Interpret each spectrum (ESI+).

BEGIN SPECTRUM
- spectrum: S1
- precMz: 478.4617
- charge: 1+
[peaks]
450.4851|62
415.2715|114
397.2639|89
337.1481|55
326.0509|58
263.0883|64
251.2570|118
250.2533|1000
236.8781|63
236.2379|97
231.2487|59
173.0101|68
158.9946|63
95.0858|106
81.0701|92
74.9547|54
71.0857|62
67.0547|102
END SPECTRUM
Best ion formula, uncertain: C31H60NO2+. tR 6.2 min.
Peak formulas, by exact mass: 67.0547 C5H7+ | 71.0857 C5H11+ | 81.0701 C6H9+ | 95.0858 C7H11+ | 236.2379 C16H30N+ | 250.2533 C17H32N+

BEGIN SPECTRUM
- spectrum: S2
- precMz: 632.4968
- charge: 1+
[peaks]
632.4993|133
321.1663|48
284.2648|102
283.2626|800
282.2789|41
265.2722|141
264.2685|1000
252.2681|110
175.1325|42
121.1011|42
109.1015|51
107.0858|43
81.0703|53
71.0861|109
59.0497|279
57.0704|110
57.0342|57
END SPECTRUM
A weak lead: Cer 40:7;O2, C40H67NO3, [M+Na]+. Another ion of the same compound would help confirm this. tR 6.3 min.
Peak formulas, by exact mass: 57.0342 C3H5O+ | 57.0704 C4H9+ | 59.0497 C3H7O+ | 71.0861 C5H11+ | 81.0703 C6H9+ | 107.0858 C8H11+ | 109.1015 C8H13+ | 121.1011 C9H13+ | 175.1325 C9H19O3+ | 252.2681 C17H34N+ | 264.2685 C18H34N+ | 282.2789 C18H36NO+ | 283.2626 C18H35O2+ | 632.4993 precursor

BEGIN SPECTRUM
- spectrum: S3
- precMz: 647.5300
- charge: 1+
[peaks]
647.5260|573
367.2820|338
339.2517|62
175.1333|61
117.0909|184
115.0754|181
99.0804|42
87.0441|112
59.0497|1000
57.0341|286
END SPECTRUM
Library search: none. Formula: undetermined. Small ions: 87.0441 C4H7O2+, 59.0497 C3H7O+, 57.0341 C3H5O+. tR 6.4 min.

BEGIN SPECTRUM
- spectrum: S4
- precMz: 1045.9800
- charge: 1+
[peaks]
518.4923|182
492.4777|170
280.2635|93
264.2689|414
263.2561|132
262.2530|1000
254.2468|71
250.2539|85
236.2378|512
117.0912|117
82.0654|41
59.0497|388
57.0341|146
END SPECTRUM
A weak lead: Cer 32:0;O2, C32H65NO3, [2M+Na]+. Another ion of the same compound would help confirm this. tR 6.5 min.
Peak formulas, by exact mass: 57.0341 C3H5O+ | 59.0497 C3H7O+ | 82.0654 C5H8N+ | 117.0912 C6H13O2+ | 236.2378 C16H30N+ | 250.2539 C17H32N+ | 254.2468 C16H32NO+ | 262.2530 C18H32N+ | 264.2689 C18H34N+ | 280.2635 C18H34NO+

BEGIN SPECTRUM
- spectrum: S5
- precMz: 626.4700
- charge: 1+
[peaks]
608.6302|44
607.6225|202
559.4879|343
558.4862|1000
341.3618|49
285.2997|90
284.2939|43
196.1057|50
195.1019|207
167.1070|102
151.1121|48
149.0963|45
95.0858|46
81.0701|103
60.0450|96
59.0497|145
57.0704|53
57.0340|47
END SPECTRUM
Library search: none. Formula: undetermined. Small ions: 81.0701 C6H9+, 60.0450 C2H6NO+, 59.0497 C3H7O+, 57.0704 C4H9+. tR 6.5 min.

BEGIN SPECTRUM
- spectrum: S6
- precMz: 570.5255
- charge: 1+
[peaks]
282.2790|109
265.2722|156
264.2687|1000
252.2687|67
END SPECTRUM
A weak lead: Cer 38:4;O2, C38H69NO3, [M+H-H2O]+. tR 6.6 min.
Peak formulas, by exact mass: 252.2687 C17H34N+ | 264.2687 C18H34N+ | 282.2790 C18H36NO+

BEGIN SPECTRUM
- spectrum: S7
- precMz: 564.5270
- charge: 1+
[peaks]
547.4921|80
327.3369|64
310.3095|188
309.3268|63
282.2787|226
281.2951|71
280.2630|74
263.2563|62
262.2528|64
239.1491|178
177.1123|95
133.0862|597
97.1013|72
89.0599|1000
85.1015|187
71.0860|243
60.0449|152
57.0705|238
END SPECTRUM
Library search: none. Formula: undetermined. Small ions: 97.1013 C7H13+, 89.0599 C4H9O2+, 85.1015 C6H13+, 71.0860 C5H11+, 60.0449 C2H6NO+, 57.0705 C4H9+. Often a marker: 89.0599 (polyethylene glycol unit); isomers are possible. tR 6.7 min.

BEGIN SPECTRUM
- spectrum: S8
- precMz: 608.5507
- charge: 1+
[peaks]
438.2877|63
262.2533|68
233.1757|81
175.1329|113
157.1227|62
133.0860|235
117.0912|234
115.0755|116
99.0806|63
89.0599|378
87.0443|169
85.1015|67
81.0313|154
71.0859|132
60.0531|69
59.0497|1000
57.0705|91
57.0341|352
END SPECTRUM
Likely formula C34H70O7 ([M+NH4]+, ion C34H74NO7+). tR 6.7 min.
Ranked candidates for C34H70O7 [M+NH4]+: CCCCCCCCCCCCCCCCCCCCCCOCCOCCOCCOCCOCCOCCO (in silico) 0.15 | CCCCCCCCCCCCCCCCCCCCCOCC(C)OCCOCCOCCOCCOCCO (in silico) 0.03 | CCCCCCCCCCCCCCCCCCCCOCC(C)OCC(C)OCCOCCOCCOCCO (in silico) 0.03 | something else 0.79
Peak formulas, by exact mass: 57.0341 C3H5O+ | 57.0705 C4H9+ | 59.0497 C3H7O+ | 71.0859 C5H11+ | 85.1015 C6H13+ | 87.0443 C4H7O2+ | 99.0806 C6H11O+ | 115.0755 C6H11O2+ | 117.0912 C6H13O2+ | 157.1227 C9H17O2+ | 175.1329 C9H19O3+ | 233.1757 C12H25O4+ | 262.2533 C18H32N+

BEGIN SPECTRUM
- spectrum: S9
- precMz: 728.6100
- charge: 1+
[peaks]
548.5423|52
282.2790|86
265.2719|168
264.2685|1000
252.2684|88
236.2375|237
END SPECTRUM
A weak lead: HexCer 36:1;O2, C42H81NO8, [M+H]+. tR 6.7 min.
Peak formulas, by exact mass: 236.2375 C16H30N+ | 252.2684 C17H34N+ | 264.2685 C18H34N+ | 282.2790 C18H36NO+ | 548.5423 C36H70NO2+

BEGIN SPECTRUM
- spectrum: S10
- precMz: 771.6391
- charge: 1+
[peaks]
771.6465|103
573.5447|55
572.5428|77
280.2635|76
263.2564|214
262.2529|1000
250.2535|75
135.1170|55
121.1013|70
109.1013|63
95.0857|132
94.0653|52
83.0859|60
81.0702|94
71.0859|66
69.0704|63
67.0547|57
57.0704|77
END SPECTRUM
Likely formula C44H83NO8 ([M+NH4]+, ion C44H87N2O8+). tR 6.7 min.
Peak formulas, by exact mass: 57.0704 C4H9+ | 67.0547 C5H7+ | 69.0704 C5H9+ | 71.0859 C5H11+ | 81.0702 C6H9+ | 83.0859 C6H11+ | 94.0653 C6H8N+ | 95.0857 C7H11+ | 109.1013 C8H13+ | 121.1013 C9H13+ | 135.1170 C10H15+ | 250.2535 C17H32N+ | 262.2529 C18H32N+ | 280.2635 C18H34NO+ | 573.5447 C35H73O5+ | 771.6465 precursor

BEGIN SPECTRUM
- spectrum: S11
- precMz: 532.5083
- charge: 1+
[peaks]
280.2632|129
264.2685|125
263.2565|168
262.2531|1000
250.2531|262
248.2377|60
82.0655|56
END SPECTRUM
A weak lead: Cer 35:2;O2, C35H67NO3, [M+H-H2O]+. tR 6.8 min.
Peak formulas, by exact mass: 82.0655 C5H8N+ | 248.2377 C17H30N+ | 250.2531 C17H32N+ | 262.2531 C18H32N+ | 264.2685 C18H34N+ | 280.2632 C18H34NO+

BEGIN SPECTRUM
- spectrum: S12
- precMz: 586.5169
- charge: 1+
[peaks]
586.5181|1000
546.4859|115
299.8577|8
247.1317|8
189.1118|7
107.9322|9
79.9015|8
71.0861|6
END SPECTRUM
A weak lead: Cer 36:2;O2, C36H69NO3, [M+Na]+. Another ion of the same compound would help confirm this. tR 6.8 min.
Peak formulas, by exact mass: 71.0861 C5H11+ | 586.5181 precursor

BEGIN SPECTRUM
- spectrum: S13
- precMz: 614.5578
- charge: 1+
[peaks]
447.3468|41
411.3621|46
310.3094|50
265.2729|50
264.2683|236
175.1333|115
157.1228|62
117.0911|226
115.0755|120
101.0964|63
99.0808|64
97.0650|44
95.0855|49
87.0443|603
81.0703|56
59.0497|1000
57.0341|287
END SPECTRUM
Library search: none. Formula: undetermined. Small ions: 87.0443 C4H7O2+, 81.0703 C6H9+, 59.0497 C3H7O+, 57.0341 C3H5O+. tR 6.8 min.

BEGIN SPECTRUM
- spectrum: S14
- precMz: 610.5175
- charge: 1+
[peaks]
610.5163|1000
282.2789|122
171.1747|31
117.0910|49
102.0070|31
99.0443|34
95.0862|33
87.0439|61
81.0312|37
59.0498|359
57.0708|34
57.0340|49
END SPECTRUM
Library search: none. Formula: undetermined. Small ions: 95.0862 C7H11+, 87.0439 C4H7O2+, 59.0498 C3H7O+, 57.0708 C4H9+, 57.0340 C3H5O+. tR 6.8 min.

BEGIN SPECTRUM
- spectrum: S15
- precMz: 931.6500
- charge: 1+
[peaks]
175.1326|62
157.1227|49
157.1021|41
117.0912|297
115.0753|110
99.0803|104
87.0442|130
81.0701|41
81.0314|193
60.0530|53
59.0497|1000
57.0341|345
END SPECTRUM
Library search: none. Formula: undetermined. Small ions: 87.0442 C4H7O2+, 59.0497 C3H7O+, 57.0341 C3H5O+. tR 7.1 min.

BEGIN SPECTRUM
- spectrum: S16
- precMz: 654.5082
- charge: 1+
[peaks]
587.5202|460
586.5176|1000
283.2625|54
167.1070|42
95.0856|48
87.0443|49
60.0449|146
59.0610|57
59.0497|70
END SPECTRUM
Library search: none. Formula: undetermined. Small ions: 60.0449 C2H6NO+, 59.0610 C2H7N2+, 59.0497 C3H7O+. tR 7.1 min.

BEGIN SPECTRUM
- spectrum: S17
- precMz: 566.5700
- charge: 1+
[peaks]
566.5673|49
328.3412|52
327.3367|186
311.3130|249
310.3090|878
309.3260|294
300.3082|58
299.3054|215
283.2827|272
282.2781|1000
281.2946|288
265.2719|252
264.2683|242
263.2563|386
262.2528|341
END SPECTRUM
Tentatively N-[2-(hexadecanoylamino)ethyl]octadecanamide, CCCCCCCCCCCCCCCCCC(=O)NCCNC(=O)CCCCCCCCCCCCCCC or a related isomer (C36H72N2O2, [M+H]+). The selected precursor is its M+1 isotope peak. tR 7.1 min.

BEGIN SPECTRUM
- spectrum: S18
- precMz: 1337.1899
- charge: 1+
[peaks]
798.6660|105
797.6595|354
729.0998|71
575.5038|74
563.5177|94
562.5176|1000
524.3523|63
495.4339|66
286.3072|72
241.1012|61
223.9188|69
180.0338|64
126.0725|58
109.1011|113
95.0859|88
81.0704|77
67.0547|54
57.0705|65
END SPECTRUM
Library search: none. Formula: undetermined. Small ions: 109.1011 C8H13+, 95.0859 C7H11+, 81.0704 C6H9+, 67.0547 C5H7+, 57.0705 C4H9+. tR 7.4 min.

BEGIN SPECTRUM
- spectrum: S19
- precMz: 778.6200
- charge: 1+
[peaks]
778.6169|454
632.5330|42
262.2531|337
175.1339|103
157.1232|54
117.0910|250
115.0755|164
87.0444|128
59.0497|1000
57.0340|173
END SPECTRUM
Probably HexCer 38:1;O2, C44H85NO8, as [M+Na]+. Another ion of the same compound would help confirm this. tR 7.4 min.
Peak formulas, by exact mass: 57.0340 C3H5O+ | 59.0497 C3H7O+ | 87.0444 C4H7O2+ | 115.0755 C6H11O2+ | 117.0910 C6H13O2+ | 157.1232 C9H17O2+ | 175.1339 C9H19O3+ | 262.2531 C18H32N+ | 778.6169 precursor

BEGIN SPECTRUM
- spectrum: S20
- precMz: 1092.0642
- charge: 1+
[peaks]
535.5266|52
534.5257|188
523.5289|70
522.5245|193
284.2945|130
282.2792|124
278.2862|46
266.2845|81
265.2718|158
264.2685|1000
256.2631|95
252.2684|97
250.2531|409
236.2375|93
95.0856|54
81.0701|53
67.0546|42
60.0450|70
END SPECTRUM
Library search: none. Formula: undetermined. Small ions: 95.0856 C7H11+, 81.0701 C6H9+, 60.0450 C2H6NO+. tR 7.4 min.

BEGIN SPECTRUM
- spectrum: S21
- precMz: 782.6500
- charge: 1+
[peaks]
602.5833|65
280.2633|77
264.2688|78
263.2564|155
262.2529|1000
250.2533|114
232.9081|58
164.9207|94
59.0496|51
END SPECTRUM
A weak lead: HexCer 40:2;O2, C46H87NO8, [M+H]+. tR 7.5 min.
Peak formulas, by exact mass: 59.0496 C3H7O+ | 250.2533 C17H32N+ | 262.2529 C18H32N+ | 264.2688 C18H34N+ | 280.2633 C18H34NO+

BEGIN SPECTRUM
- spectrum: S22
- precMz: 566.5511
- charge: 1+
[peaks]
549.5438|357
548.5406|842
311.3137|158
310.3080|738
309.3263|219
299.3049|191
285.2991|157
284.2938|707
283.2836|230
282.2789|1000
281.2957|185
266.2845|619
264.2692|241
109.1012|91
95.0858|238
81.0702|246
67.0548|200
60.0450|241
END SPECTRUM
Likely formula C36H71NO3 ([M+H]+, ion C36H72NO3+). Likely class: Sphingolipids. A better scan would help confirm this. tR 7.6 min.
Peak formulas, by exact mass: 60.0450 C2H6NO+ | 67.0548 C5H7+ | 81.0702 C6H9+ | 95.0858 C7H11+ | 109.1012 C8H13+ | 264.2692 C18H34N+ | 266.2845 C18H36N+ | 282.2789 C18H36NO+ | 284.2938 C18H38NO+ | 548.5406 C36H70NO2+ loss of H2O

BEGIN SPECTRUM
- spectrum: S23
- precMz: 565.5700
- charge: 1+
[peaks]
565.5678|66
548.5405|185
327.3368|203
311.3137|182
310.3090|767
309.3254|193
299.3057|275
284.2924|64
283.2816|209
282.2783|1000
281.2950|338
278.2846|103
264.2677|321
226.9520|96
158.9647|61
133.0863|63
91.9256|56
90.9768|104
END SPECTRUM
Likely N-[2-(hexadecanoylamino)ethyl]octadecanamide, CCCCCCCCCCCCCCCCCC(=O)NCCNC(=O)CCCCCCCCCCCCCCC or a close isomer (C36H72N2O2, [M+H]+). tR 7.6 min.
Ranked candidates for C36H72N2O2 [M+H]+: N-[2-(hexadecanoylamino)ethyl]octadecanamide, CCCCCCCCCCCCCCCCCC(=O)NCCNC(=O)CCCCCCCCCCCCCCC 0.71 | something else 0.29
Peak formulas, by exact mass: 264.2677 C18H34N+ | 278.2846 C19H36N+ | 281.2950 C18H37N2+ | 282.2783 C18H36NO+ | 299.3057 C18H39N2O+ | 309.3254 C20H41N2+ | 310.3090 C20H40NO+ | 327.3368 C20H43N2O+ | 548.5405 C36H70NO2+ loss of NH3 | 565.5678 precursor

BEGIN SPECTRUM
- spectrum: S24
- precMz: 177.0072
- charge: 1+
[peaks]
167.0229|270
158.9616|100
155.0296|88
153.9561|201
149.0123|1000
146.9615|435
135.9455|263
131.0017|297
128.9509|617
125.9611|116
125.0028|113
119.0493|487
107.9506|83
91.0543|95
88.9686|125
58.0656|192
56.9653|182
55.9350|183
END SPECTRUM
Likely metal adduct ion. tR 8.0 min.

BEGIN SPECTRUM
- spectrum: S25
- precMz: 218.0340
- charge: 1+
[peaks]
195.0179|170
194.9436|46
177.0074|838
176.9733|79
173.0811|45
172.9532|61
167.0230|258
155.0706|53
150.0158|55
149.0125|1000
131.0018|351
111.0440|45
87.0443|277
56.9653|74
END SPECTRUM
Likely metal adduct ion. tR 8.2 min.

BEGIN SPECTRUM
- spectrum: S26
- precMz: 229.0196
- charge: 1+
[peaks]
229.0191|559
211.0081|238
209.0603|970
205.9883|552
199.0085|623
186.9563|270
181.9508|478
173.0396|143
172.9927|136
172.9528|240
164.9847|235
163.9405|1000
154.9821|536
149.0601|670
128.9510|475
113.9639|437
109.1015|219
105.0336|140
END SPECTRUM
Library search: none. Formula: undetermined. Precursor loses CH2O to 199.0085. tR 8.6 min.

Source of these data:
Species: Homo sapiens
Mass spectrometer: Q Exactive
Study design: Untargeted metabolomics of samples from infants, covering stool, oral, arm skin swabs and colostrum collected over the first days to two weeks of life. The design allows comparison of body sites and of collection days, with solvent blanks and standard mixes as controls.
Material: feces
Extract: ethanol-water (9:1)
Time: day 1
Method: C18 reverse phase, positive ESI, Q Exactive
